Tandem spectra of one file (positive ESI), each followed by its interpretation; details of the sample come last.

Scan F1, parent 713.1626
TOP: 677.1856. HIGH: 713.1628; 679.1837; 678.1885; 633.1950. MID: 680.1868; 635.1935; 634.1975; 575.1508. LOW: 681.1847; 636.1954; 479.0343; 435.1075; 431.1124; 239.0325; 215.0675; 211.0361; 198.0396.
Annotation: Mass differences fit HCl to 677.1856, HPO3 to 633.1950. tR 87 s.

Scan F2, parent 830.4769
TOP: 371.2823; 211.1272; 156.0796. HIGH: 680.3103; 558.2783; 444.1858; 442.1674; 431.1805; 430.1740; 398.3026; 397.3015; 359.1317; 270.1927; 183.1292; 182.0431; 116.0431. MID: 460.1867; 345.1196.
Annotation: Not annotated. tR 134 s.

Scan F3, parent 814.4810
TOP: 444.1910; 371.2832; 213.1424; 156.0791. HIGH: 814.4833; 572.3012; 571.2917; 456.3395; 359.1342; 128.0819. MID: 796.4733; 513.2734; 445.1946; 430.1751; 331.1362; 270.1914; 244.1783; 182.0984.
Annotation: Fragments with one fitting formula: 128.0819 C5H10N3O+. tR 160 s.

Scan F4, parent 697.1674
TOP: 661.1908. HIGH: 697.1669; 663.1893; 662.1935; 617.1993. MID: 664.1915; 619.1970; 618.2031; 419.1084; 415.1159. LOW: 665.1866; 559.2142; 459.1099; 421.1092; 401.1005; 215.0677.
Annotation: Mass differences fit HCl to 661.1908, HPO3 to 617.1993. tR 196 s.

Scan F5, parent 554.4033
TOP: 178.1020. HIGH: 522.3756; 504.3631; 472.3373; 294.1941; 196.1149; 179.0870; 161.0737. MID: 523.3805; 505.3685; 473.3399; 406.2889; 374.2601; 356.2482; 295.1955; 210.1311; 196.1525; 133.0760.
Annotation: Mass differences fit CH4O to 522.3756. Fragments with one fitting formula: 133.0760 C8H9N2+. tR 212 s.

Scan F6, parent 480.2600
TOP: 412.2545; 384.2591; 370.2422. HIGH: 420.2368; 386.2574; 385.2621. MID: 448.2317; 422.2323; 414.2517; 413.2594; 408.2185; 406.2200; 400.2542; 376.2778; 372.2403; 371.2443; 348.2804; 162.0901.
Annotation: Mass differences fit CH4O to 448.2317, C2H4O2 to 420.2368. tR 254 s.

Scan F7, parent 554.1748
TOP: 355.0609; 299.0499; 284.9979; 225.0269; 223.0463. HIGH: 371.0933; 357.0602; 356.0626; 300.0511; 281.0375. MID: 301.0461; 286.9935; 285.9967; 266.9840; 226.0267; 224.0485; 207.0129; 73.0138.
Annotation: Tentative composition C26H29ClN7O3S+. Another ion of the same compound would help confirm this. tR 297 s.

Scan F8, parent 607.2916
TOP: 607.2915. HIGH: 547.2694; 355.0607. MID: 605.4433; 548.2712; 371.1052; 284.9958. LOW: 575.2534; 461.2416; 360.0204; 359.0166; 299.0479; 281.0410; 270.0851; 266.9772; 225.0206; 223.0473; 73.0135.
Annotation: Mass differences fit C2H4O2 to 547.2694. Tentative composition C36H39N4O5+. A better scan would help confirm this. tR 333 s.
Possible structures (probability): C=CC1=C(C)c2cc3nc(c4c5[nH]c(cc6[nH]c(cc1n2)c(C)c6CC)c(C)c5C(=O)OC(=O)C4)C(CCCOC(C)=O)C3C as [M+H]+ 0.07 | CCC1c2cc3[nH]c4c(c3C)C(=O)C(C(=O)OC)c4c3nc(cc4[nH]c(cc(n2)C1C)c(C(C)=O)c4C)C(C)C3CCC(=O)OC as [M+H-H2O]+ 0.03 | not listed 0.90

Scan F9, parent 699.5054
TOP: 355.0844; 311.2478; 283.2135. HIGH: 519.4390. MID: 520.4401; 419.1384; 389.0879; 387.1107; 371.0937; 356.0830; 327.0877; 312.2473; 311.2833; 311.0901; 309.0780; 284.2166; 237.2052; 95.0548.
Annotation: Mass differences fit C6H12O6 to 519.4390. tR 385 s.

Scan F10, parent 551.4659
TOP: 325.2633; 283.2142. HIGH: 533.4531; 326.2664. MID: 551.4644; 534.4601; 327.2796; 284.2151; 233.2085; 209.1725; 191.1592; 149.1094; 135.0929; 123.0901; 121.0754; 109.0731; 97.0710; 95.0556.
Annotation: Mass differences fit H2O to 533.4531. Fragments with one fitting formula: 121.0754 C7H9N2+. tR 403 s.

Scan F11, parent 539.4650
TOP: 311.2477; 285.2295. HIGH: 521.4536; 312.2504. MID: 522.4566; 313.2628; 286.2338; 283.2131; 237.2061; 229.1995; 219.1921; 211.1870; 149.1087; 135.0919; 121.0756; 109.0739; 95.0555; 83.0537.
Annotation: Mass differences fit H2O to 521.4536. Fragments with one fitting formula: 135.0919 C8H11N2+, 121.0756 C7H9N2+. tR 408 s.

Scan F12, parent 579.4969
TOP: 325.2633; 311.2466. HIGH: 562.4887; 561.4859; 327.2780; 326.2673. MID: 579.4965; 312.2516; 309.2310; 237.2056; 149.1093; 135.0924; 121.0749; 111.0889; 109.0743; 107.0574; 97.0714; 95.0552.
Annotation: Mass differences fit H2O to 561.4859. tR 429 s.

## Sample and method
Source: Lyngbya sp.
Instrument: impact HD
Run details: extract: dichloromethane-methanol (2:1); material: cyanobacterial biomass; setting: Panama
Data set: Moorena bouillonii extracts
